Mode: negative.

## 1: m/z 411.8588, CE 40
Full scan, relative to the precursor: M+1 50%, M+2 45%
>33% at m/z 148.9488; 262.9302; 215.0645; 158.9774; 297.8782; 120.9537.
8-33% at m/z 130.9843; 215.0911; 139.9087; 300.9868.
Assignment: Reads as inorganic or metal-containing ion. Estimated probability 0.80. Elutes at 1.1 min.

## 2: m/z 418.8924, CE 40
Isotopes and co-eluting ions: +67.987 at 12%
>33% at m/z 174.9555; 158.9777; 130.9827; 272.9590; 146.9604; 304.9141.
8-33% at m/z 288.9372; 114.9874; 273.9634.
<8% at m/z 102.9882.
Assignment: Reads as inorganic or metal-containing ion. Estimated probability 0.80. Elutes at 1.1 min.

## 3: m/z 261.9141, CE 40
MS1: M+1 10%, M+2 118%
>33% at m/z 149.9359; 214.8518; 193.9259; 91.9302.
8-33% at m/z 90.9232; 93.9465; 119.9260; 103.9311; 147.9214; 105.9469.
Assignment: Reads as inorganic or metal-containing ion. Estimated probability 0.80. Elutes at 1.1 min.

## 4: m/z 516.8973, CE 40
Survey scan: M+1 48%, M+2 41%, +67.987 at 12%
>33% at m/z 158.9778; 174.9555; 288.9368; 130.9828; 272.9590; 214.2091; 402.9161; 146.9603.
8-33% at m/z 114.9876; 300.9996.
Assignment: Reads as inorganic or metal-containing ion. Estimated probability 0.80. Elutes at 1.1 min.

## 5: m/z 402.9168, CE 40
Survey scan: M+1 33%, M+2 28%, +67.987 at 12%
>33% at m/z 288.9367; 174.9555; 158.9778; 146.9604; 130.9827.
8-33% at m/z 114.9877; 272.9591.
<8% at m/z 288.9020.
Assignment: Reads as inorganic or metal-containing ion. Estimated probability 0.80. Elutes at 1.1 min.

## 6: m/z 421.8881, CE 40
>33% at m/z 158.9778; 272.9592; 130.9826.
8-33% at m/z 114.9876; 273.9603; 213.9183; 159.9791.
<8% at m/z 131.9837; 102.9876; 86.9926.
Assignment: Reads as inorganic or metal-containing ion. Estimated probability 0.80. Elutes at 1.1 min.

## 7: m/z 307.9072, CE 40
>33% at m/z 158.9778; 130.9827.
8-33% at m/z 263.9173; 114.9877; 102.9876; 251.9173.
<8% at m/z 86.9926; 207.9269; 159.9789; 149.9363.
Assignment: Reads as inorganic or metal-containing ion. Estimated probability 0.80. Elutes at 1.1 min.

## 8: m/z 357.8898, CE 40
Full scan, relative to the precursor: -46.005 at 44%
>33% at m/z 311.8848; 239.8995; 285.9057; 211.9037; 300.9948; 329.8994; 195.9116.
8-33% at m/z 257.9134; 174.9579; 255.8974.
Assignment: Reads as inorganic or metal-containing ion. Estimated probability 0.80. Elutes at 1.1 min.

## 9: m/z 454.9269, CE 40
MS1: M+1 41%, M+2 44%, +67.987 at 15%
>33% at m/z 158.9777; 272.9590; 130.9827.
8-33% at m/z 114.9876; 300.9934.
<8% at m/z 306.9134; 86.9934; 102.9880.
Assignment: Reads as inorganic or metal-containing ion. Estimated probability 0.80. Elutes at 1.1 min.

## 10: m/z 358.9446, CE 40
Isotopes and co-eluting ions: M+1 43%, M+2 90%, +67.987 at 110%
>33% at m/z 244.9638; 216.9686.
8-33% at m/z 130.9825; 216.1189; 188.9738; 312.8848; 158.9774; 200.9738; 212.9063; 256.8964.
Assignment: Reads as inorganic or metal-containing ion. Estimated probability 0.80. Elutes at 1.1 min.

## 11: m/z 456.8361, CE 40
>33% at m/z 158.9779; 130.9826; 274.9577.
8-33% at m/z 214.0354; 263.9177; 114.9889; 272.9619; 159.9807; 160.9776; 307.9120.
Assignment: Reads as inorganic or metal-containing ion. Estimated probability 0.80. The spectrum may be mixed. Elutes at 1.1 min.

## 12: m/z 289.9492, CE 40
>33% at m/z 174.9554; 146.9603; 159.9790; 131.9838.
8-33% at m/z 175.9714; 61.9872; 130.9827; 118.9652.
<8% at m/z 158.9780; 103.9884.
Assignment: Reads as inorganic or metal-containing ion. Estimated probability 0.80. The spectrum may be mixed. Elutes at 1.1 min.

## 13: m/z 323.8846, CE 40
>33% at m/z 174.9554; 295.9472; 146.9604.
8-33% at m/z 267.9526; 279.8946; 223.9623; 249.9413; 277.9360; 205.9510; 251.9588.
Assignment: Reads as inorganic or metal-containing ion. Estimated probability 0.80. The spectrum may be mixed. Elutes at 1.1 min.

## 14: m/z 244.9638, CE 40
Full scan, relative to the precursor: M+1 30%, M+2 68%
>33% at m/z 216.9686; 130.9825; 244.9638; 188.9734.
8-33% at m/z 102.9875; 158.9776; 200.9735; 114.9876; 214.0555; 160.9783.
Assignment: Reads as inorganic or metal-containing ion. Estimated probability 0.80. Elutes at 1.1 min.

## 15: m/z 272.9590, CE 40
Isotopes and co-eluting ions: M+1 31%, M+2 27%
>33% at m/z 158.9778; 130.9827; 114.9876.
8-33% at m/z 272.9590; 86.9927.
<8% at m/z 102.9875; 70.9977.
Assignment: Reads as inorganic or metal-containing ion. Estimated probability 0.80. Elutes at 1.1 min.

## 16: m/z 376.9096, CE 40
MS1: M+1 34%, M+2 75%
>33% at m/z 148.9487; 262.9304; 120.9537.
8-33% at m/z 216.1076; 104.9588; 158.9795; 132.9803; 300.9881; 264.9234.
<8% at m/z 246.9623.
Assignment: Reads as inorganic or metal-containing ion. Estimated probability 0.80. Elutes at 1.1 min.

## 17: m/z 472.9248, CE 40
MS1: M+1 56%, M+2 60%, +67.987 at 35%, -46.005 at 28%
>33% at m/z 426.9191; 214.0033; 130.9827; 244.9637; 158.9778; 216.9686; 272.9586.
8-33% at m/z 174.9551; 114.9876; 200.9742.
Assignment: Reads as inorganic or metal-containing ion. Estimated probability 0.80. Elutes at 1.1 min.

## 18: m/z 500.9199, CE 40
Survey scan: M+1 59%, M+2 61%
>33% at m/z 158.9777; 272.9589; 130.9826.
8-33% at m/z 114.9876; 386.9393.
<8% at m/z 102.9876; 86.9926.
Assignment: Reads as inorganic or metal-containing ion. Estimated probability 0.80. Elutes at 1.1 min.

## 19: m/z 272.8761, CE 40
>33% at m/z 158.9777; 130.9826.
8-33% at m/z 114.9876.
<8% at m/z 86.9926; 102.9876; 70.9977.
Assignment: Reads as inorganic or metal-containing ion. Estimated probability 0.80. The spectrum may be mixed. Elutes at 1.1 min.

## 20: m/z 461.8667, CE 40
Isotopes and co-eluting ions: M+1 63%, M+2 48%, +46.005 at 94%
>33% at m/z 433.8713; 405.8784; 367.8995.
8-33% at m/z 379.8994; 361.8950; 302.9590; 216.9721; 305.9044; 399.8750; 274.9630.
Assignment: Reads as inorganic or metal-containing ion. Estimated probability 0.80. Elutes at 1.1 min.

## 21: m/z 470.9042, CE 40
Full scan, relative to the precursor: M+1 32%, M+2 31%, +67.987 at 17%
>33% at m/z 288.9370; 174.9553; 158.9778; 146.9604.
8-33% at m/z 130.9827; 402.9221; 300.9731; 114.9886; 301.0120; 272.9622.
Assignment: Reads as inorganic or metal-containing ion. Estimated probability 0.80. Elutes at 1.1 min.

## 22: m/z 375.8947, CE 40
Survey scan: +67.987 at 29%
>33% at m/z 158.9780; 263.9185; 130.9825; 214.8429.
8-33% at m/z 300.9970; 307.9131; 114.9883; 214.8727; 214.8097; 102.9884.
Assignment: Reads as inorganic or metal-containing ion. Estimated probability 0.80. Elutes at 1.1 min.

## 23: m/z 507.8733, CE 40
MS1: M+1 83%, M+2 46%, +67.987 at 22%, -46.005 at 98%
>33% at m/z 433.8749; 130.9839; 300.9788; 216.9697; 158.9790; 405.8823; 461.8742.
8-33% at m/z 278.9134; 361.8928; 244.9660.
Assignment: Reads as inorganic or metal-containing ion. Estimated probability 0.80. Elutes at 1.1 min.

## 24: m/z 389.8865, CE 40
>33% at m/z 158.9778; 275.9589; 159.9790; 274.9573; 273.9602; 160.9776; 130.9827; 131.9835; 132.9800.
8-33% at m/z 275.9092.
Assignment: Reads as inorganic or metal-containing ion. Estimated probability 0.80. The spectrum may be mixed. Elutes at 1.1 min.

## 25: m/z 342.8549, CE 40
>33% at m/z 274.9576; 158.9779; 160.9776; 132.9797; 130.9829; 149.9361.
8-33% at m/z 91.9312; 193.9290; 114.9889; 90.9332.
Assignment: Reads as inorganic or metal-containing ion. Estimated probability 0.65. The spectrum may be mixed. Elutes at 1.1 min.

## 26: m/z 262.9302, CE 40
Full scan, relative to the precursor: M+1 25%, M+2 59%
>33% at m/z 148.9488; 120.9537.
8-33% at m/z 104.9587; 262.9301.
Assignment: Reads as inorganic or metal-containing ion. Estimated probability 0.80. Elutes at 1.1 min.

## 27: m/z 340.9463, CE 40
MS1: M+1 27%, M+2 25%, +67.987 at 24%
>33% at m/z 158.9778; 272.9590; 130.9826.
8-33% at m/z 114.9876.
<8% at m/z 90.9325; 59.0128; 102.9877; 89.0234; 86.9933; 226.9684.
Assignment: Reads as inorganic or metal-containing ion. Estimated probability 0.80. Elutes at 1.1 min.

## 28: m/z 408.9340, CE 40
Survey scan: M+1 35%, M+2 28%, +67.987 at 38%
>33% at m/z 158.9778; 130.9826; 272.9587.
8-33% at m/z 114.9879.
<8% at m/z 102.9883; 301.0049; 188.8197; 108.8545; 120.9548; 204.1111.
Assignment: Reads as inorganic or metal-containing ion. Estimated probability 0.80. Elutes at 1.1 min.

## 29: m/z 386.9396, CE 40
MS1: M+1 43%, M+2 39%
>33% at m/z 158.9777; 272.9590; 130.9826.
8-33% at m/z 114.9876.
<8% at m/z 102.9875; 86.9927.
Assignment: Reads as inorganic or metal-containing ion. Estimated probability 0.80. Elutes at 1.1 min.

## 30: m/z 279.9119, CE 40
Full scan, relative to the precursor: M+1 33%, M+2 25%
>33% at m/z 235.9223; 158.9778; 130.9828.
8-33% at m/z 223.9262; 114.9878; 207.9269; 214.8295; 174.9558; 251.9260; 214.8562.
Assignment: Reads as inorganic or metal-containing ion. Estimated probability 0.80. Elutes at 1.1 min.

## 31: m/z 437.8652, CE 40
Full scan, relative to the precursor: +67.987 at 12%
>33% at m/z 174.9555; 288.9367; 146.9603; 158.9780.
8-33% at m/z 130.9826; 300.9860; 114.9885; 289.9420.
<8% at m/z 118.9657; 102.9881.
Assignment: Reads as inorganic or metal-containing ion. Estimated probability 0.80. Elutes at 1.1 min.

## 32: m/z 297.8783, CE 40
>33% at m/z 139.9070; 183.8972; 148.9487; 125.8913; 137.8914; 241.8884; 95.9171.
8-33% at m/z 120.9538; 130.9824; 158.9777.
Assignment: Reads as inorganic or metal-containing ion. Estimated probability 0.80. Elutes at 1.1 min.

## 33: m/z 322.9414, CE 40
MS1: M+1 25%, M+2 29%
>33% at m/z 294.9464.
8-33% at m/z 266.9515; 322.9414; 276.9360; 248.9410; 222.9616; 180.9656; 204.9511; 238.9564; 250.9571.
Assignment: Reads as inorganic or metal-containing ion. Estimated probability 0.80. Elutes at 1.1 min.

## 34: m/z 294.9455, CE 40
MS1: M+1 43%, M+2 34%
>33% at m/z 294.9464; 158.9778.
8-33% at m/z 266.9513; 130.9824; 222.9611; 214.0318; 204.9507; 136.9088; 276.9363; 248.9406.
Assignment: Reads as inorganic or metal-containing ion. Estimated probability 0.80. Elutes at 1.1 min.

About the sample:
Sample origin: Triticum aestivum
MS platform: Thermo Q Exactive HF-X Orbitrap
Study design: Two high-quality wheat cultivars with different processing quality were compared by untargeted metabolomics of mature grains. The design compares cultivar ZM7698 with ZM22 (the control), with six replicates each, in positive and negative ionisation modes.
Sample metadata: method: negative polarity, C18; strain: Zhengmai 7698; extract: 80% methanol; material: grain; sample source: wheat grains
Title: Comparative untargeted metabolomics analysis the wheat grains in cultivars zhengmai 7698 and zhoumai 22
